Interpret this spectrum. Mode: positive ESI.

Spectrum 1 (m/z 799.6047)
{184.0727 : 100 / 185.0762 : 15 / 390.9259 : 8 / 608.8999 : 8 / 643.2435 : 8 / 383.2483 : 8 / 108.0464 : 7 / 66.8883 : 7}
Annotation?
Ion formula probably C45H85NO8P+.

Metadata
Organism or sample type: Homo sapiens
MS platform: Thermo Q Exactive Orbitrap
Study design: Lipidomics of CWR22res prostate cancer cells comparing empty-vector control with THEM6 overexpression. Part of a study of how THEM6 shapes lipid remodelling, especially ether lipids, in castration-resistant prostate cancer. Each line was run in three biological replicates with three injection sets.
Strain: CWR22res
Genotype: empty vector control
Extract: butanol-methanol 1:1
Material: prostate cancer cells
This injection: condition: CWR22res_EV
Dataset: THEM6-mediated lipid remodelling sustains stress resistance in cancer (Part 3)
